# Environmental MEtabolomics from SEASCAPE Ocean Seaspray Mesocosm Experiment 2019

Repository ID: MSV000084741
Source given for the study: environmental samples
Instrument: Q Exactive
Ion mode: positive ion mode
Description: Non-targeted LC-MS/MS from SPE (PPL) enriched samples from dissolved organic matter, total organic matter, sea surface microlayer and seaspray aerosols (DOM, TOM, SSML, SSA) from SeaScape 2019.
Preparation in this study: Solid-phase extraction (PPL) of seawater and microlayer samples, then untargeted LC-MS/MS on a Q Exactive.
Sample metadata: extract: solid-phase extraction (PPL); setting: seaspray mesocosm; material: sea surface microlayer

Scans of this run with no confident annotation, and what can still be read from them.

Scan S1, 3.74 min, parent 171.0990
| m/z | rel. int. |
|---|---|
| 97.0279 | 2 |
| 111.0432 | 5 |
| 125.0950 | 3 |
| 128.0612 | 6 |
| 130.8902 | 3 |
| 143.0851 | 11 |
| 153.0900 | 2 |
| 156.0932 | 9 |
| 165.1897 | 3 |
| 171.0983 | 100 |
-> Low-mass fragments fit 97.0279 C5H5O2+.

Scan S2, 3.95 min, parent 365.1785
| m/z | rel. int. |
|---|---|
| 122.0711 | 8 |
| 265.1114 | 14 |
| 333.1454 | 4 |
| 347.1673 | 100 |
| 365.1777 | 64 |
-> Mass differences fit H2O to 347.1673. Low-mass fragments fit 122.0711 C6H8N3+.

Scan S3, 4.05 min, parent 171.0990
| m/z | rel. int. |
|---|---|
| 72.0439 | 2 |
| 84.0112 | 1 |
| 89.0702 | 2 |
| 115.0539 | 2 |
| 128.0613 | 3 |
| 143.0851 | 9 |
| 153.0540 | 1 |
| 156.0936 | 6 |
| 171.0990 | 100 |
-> Unassigned.

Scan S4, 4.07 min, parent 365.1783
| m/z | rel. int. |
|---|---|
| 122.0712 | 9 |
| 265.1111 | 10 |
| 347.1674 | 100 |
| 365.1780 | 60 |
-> Mass differences fit H2O to 347.1674. Low-mass fragments fit 122.0712 C6H8N3+.

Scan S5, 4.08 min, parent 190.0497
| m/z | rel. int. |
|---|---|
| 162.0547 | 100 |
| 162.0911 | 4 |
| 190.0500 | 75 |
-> [M+H]+ of C10H7NO3; best candidate, uncertain: Kynurenic acid, O=C(O)c1cc(=O)c2ccccc2[nH]1. Confidence 0.52.
Ranked candidates for C10H7NO3 [M+H]+: Kynurenic acid, O=C(O)c1cc(=O)c2ccccc2[nH]1 (0.52); not listed (0.48)

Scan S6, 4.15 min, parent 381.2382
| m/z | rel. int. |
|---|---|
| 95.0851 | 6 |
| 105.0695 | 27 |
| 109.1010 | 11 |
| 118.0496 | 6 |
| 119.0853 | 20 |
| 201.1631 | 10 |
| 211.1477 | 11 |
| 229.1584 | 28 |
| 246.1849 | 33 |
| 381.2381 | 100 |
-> Candidate ion formulas, none certain: C20H33N2O5+, score 0.57. The first would be C20H32N2O5 as [M+H]+. Low-mass fragments fit 119.0853 C9H11+, 118.0496 C4H8NO3+, 109.1010 C8H13+, 105.0695 C8H9+, 95.0851 C7H11+.

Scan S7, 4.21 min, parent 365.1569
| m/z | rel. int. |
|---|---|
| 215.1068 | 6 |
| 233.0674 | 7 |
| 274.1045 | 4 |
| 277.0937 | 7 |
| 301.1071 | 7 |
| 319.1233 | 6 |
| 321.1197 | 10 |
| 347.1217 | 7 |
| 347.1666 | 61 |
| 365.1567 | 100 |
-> Ion formula probably C14H30KO8+. This ion alone may not settle the call.

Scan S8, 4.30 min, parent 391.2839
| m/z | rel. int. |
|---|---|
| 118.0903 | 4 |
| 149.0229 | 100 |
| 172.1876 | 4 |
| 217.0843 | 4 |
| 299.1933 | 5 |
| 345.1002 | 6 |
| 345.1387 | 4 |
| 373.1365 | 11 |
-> Tentatively Diisooctyl phthalate, CC(C)CCCCCOC(=O)c1ccccc1C(=O)OCCCCCC(C)C or a related isomer (C24H38O4, [M+H]+). Confidence 0.60.
Ranked candidates for C24H38O4 [M+H]+: Dioctyl Phthalate, CCCCCCCCOC(=O)c1ccccc1C(=O)OCCCCCCCC (0.07); Diisooctyl phthalate, CC(C)CCCCCOC(=O)c1ccccc1C(=O)OCCCCCC(C)C (0.06); not listed (0.87)

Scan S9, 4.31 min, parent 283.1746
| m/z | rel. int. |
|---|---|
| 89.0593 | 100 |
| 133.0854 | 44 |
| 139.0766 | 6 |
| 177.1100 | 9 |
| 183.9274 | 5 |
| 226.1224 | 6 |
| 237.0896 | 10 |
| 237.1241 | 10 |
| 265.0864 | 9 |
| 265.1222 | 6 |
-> [M+H]+ of C12H26O7; best candidate, uncertain: Hexaethylene glycol, OCCOCCOCCOCCOCCOCCO. Class: Organooxygen compounds. This scan alone may not settle the call. Confidence 0.52.
Ranked candidates for C12H26O7 [M+H]+: Hexaethylene glycol, OCCOCCOCCOCCOCCOCCO (0.52); COC(COCCOCCOCCOCCO)OC (0.03); not listed (0.45)

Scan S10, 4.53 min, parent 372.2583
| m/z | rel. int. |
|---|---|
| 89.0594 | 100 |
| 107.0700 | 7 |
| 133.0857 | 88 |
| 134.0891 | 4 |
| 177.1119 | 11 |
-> Ion C16H38NO8+, likely [M+NH4]+ of C16H34O8; structure open. Class: Organooxygen compounds. Confidence 0.85.
Ranked candidates for C16H34O8 [M+NH4]+: CCOCCOCCOCCOCCOCCOCCOCCO (0.30); CCC(O)COCCOCCOCCOCCOCCOCCO (0.05); not listed (0.65)

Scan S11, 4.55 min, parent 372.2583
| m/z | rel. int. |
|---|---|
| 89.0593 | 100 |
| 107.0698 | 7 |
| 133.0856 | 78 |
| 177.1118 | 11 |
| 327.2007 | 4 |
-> Ion C16H38NO8+, likely [M+NH4]+ of C16H34O8; structure open. Confidence 0.85.
Ranked candidates for C16H34O8 [M+NH4]+: CCOCCOCCOCCOCCOCCOCCOCCO (0.30); CCC(O)COCCOCCOCCOCCOCCOCCO (0.05); not listed (0.65)

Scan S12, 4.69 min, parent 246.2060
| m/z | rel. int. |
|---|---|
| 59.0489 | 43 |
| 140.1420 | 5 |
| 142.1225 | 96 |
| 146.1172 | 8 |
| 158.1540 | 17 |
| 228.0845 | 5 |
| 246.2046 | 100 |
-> Ion C13H28NO3+, likely [M+H]+ of C13H27NO3; structure open. Confidence 0.85.
Ranked candidates for C13H27NO3 [M+H]+: CC(C)(O)CON1C(C)(C)CC(O)CC1(C)C (0.50); not listed (0.50)

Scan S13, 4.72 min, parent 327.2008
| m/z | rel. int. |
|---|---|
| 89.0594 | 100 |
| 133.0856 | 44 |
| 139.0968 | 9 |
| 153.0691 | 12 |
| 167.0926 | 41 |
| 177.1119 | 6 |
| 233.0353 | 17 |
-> [M+H]+ of C14H30O8; best candidate, uncertain: heptaethylene glycol, OCCOCCOCCOCCOCCOCCOCCO. Class: Organooxygen compounds. This scan alone may not settle the call. Confidence 0.67.
Ranked candidates for C14H30O8 [M+H]+: heptaethylene glycol, OCCOCCOCCOCCOCCOCCOCCO (0.67); not listed (0.33)

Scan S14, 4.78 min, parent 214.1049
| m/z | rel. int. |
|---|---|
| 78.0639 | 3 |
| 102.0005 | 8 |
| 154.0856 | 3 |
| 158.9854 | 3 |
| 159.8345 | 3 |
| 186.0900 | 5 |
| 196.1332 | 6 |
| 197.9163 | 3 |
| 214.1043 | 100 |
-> Ion formula probably C8H17NNaO4+. This ion alone may not settle the call.

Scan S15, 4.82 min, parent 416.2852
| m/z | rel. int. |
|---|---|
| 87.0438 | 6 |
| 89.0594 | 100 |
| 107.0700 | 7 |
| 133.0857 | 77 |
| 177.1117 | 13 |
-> Ion C18H42NO9+, likely [M+NH4]+ of C18H38O9; structure open. Class: Organooxygen compounds. Confidence 0.80.
Ranked candidates for C18H38O9 [M+NH4]+: 3,6,9,12,15,18,21,24-octaoxahexacosan-1-ol, CCOCCOCCOCCOCCOCCOCCOCCOCCO (0.41); not listed (0.59)
